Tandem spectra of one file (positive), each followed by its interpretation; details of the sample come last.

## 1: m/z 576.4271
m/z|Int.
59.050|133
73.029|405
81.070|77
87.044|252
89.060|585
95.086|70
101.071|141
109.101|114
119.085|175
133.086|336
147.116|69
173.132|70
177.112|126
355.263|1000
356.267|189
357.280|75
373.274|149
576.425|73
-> By mass alone: 119.085 C9H11+, 109.101 C8H13+, 101.071 C4H9N2O+, 95.086 C7H11+, 89.060 C4H9O2+, 87.044 C4H7O2+, 81.070 C6H9+, 73.029 C3H5O2+, 59.050 C3H7O+. Possible markers: 89.060 (polyethylene glycol unit). It comes off at 5.6 min.

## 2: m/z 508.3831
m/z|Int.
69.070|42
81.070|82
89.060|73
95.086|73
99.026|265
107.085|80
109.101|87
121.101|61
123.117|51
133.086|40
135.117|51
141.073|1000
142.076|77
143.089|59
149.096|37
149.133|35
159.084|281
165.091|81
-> By mass alone: 135.117 C10H15+, 123.117 C9H15+, 109.101 C8H13+, 107.085 C8H11+, 95.086 C7H11+, 89.060 C4H9O2+, 81.070 C6H9+. Ranked ion formulas (unconfirmed): C30H54NO3S+ 0.15. It comes off at 5.6 min.

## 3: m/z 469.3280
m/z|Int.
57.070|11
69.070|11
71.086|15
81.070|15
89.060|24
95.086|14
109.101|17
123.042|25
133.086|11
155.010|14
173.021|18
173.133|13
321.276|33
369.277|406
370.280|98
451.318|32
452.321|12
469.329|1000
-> Tentative composition C28H46NaO4+. A better scan would help confirm this. Estimated probability 0.64. It comes off at 5.6 min.
Annotated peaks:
- 109.101 = C8H13+
- 123.042 = C5H8NaO2+
- 173.021 = C8H6NaO3+
- 321.276 = C19H38NaO2+
- 451.318 = C28H44NaO3+ (loss of H2O)
- 469.329 = C28H46NaO4+ precursor

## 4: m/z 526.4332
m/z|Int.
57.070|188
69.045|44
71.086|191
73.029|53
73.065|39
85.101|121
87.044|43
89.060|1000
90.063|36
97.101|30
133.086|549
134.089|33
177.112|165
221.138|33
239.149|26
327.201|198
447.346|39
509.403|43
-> Tentatively CCCCCCCCCCCCCOCCOCCOCCOCCOCCOCCOCCO or a related isomer (C27H56O8, [M+NH4]+). Likely class: Organooxygen compounds. Estimated probability 0.69. It comes off at 5.6 min.
Structure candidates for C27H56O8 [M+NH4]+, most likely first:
- CCCCCCCCCCCCCOCCOCCOCCOCCOCCOCCOCCO, p=69%
- CC(C)CCCCCCCCCCOCCOCCOCCOCCOCCOCCOCCO, p=4%
- something else, p=27%
Annotated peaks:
- 57.070 = C4H9+
- 71.086 = C5H11+
- 73.029 = C3H5O2+
- 85.101 = C6H13+
- 87.044 = C4H7O2+
- 327.201 = C14H31O8+
- 509.403 = C27H57O8+ (loss of NH3)

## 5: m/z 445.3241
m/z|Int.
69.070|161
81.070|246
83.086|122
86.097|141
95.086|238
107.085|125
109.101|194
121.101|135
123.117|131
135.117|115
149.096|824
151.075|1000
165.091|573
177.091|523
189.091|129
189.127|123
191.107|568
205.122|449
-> By mass alone: 135.117 C10H15+, 123.117 C9H15+, 109.101 C8H13+, 107.085 C8H11+, 95.086 C7H11+, 86.097 C5H12N+, 83.086 C6H11+, 81.070 C6H9+, 69.070 C5H9+. It comes off at 5.6 min.

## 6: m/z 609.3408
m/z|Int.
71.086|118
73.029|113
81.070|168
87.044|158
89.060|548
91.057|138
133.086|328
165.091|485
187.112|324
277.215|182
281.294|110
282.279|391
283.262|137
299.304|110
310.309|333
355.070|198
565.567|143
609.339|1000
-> [M+Na]+ of C34H50O8, probably Cc1cc(CCC(=O)OCCOCCOCCOC(=O)CCc2cc(C)c(O)c(C(C)(C)C)c2)cc(C(C)(C)C)c1O. Likely class: Benzene and substituted derivatives. Another ion of the same compound would help confirm this. Estimated probability 0.79. It comes off at 5.6 min.
Annotated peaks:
- 71.086 = C5H11+
- 73.029 = C3H5O2+
- 81.070 = C6H9+
- 87.044 = C4H7O2+
- 165.091 = C10H13O2+
- 187.112 = C13H15O+
- 283.262 = C18H35O2+
- 609.339 = C34H50NaO8+ precursor

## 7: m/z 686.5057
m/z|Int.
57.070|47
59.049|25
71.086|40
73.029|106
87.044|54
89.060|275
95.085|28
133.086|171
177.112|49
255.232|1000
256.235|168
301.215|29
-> Tentatively CCCCCCCCCCCCCC(=O)OCCOCCOCCOCCOCCOCCOCCOCCOCCOCCO or a related isomer (C34H68O12, [M+NH4]+). Likely class: Fatty Acyls. Estimated probability 0.61. It comes off at 5.6 min.
Structure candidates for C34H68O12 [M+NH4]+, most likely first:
- CCCCCCCCCCCCCC(=O)OCCOCCOCCOCCOCCOCCOCCOCCOCCOCCO, p=61%
- something else, p=39%
Annotated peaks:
- 57.070 = C4H9+
- 71.086 = C5H11+
- 73.029 = C3H5O2+
- 87.044 = C4H7O2+
- 89.060 = C4H9O2+
- 177.112 = C8H17O4+
- 255.232 = C16H31O2+

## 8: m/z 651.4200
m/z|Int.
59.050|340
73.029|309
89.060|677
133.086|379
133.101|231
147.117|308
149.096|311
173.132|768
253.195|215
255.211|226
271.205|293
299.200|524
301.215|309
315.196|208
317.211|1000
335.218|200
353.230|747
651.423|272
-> By mass alone: 173.132 C13H17+, 147.117 C11H15+, 89.060 C4H9O2+, 73.029 C3H5O2+, 59.050 C3H7O+. Possible markers: 89.060 (polyethylene glycol unit). It comes off at 5.6 min.

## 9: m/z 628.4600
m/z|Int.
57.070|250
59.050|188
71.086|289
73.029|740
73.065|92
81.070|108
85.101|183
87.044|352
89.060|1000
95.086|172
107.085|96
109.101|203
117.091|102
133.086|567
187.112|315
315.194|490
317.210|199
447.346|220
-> Ion C31H66NO11+, likely [M+NH4]+ of C31H62O11; structure open. Likely class: Carboxylic acids and derivatives. A better scan would help confirm this. Estimated probability 0.85. It comes off at 5.6 min.
Structure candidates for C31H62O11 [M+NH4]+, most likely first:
- CCCCCCCCCCCCCOCCOCCOCCOCCOCCOCCOCCOCCOCC(=O)O, p=46%
- something else, p=54%
Annotated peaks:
- 57.070 = C4H9+
- 59.050 = C3H7O+
- 71.086 = C5H11+
- 73.029 = C3H5O2+
- 73.065 = C4H9O+
- 81.070 = C6H9+
- 85.101 = C6H13+
- 87.044 = C4H7O2+
- 89.060 = C4H9O2+
- 95.086 = C7H11+
- 107.085 = C8H11+
- 109.101 = C8H13+
- 117.091 = C6H13O2+
- 187.112 = C13H15O+
- 315.194 = C20H27O3+
- 317.210 = C20H29O3+

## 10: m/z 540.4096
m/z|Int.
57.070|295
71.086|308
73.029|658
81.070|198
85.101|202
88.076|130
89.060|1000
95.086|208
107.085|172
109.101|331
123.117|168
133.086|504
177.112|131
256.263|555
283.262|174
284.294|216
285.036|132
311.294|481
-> Tentative composition C27H58NO9+. Estimated probability 0.58. It comes off at 5.6 min.
Annotated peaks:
- 57.070 = C4H9+
- 71.086 = C5H11+
- 73.029 = C3H5O2+
- 81.070 = C6H9+
- 85.101 = C6H13+
- 89.060 = C4H9O2+
- 95.086 = C7H11+
- 107.085 = C8H11+
- 109.101 = C8H13+
- 123.117 = C9H15+
- 177.112 = C8H17O4+
- 256.263 = C16H34NO+
- 283.262 = C18H35O2+
- 284.294 = C18H38NO+

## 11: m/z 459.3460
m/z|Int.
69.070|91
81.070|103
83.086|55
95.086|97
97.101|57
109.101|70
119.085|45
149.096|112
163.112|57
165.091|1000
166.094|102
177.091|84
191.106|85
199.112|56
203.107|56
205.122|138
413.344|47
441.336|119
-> Ion C29H47O4+, likely [M+H]+ of C29H46O4; structure open. Likely class: Prenol lipids. Estimated probability 0.74. It comes off at 5.6 min.
Structure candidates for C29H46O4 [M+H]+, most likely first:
- CC(=CCCC(C)CCCC(C)CCCC1(C)CCc2c(C)c(O)c(C)c(C)c2O1)C(=O)O (in silico), p=14%
- Cc1c(C)c2c(c(C=O)c1O)CCC(C)(C(=O)CCC(C)CCCC(C)CCCC(C)C)O2, p=10%
- something else, p=76%
Annotated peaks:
- 69.070 = C5H9+
- 81.070 = C6H9+
- 83.086 = C6H11+
- 95.086 = C7H11+
- 97.101 = C7H13+
- 109.101 = C8H13+
- 119.085 = C9H11+
- 149.096 = C10H13O+
- 163.112 = C11H15O+
- 165.091 = C10H13O2+
- 177.091 = C11H13O2+
- 191.106 = C12H15O2+
- 199.112 = C14H15O+
- 203.107 = C13H15O2+
- 205.122 = C13H17O2+
- 413.344 = C28H45O2+ (loss of CH2O2)
- 441.336 = C29H45O3+ (loss of H2O)

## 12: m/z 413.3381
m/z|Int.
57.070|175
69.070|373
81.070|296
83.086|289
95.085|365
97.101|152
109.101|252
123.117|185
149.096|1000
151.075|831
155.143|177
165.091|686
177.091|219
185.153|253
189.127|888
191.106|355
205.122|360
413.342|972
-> Tentative composition C28H45O2+. A better scan would help confirm this. Estimated probability 0.85. It comes off at 5.6 min.
Annotated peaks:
- 57.070 = C4H9+
- 69.070 = C5H9+
- 81.070 = C6H9+
- 83.086 = C6H11+
- 95.085 = C7H11+
- 97.101 = C7H13+
- 109.101 = C8H13+
- 123.117 = C9H15+
- 149.096 = C10H13O+
- 151.075 = C9H11O2+
- 155.143 = C10H19O+
- 165.091 = C10H13O2+
- 177.091 = C11H13O2+
- 185.153 = C11H21O2+
- 189.127 = C13H17O+
- 191.106 = C12H15O2+
- 205.122 = C13H17O2+
- 413.342 = C28H45O2+ precursor

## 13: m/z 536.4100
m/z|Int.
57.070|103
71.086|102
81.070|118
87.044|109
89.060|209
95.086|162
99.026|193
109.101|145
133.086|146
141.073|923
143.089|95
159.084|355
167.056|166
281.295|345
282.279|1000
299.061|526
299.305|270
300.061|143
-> By mass alone: 109.101 C8H13+, 95.086 C7H11+, 89.060 C4H9O2+, 87.044 C4H7O2+, 81.070 C6H9+, 71.086 C5H11+, 57.070 C4H9+. Possible markers: 89.060 (polyethylene glycol unit). It comes off at 5.6 min.

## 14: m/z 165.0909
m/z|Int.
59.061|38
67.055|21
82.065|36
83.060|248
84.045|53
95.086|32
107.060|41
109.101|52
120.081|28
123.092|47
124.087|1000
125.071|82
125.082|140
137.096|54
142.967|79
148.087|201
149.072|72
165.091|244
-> Tentative composition C10H13O2+. A better scan would help confirm this. It comes off at 5.6 min.

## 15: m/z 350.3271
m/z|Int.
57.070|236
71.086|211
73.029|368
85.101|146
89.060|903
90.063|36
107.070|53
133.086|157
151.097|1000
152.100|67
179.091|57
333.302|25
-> Tentatively 2-[2-(2-tridecoxyethoxy)ethoxy]ethanol, CCCCCCCCCCCCCOCCOCCOCCO or a related isomer (C19H40O4, [M+NH4]+). Likely class: Organooxygen compounds. Estimated probability 0.57. It comes off at 5.6 min.
Structure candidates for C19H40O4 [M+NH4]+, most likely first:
- 2-[2-(2-tridecoxyethoxy)ethoxy]ethanol, CCCCCCCCCCCCCOCCOCCOCCO, p=57%
- 2-[2-[2-(11-methyldodecoxy)ethoxy]ethoxy]ethanol, CC(C)CCCCCCCCCCOCCOCCOCCO, p=7%
- something else, p=36%
Annotated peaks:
- 57.070 = C4H9+
- 71.086 = C5H11+
- 73.029 = C3H5O2+
- 85.101 = C6H13+
- 107.070 = C4H11O3+
- 151.097 = C6H15O4+

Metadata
Organism or sample type: Rattus norvegicus
Acquired on: Q Exactive
Material: feces
Title: ONR RatStudy
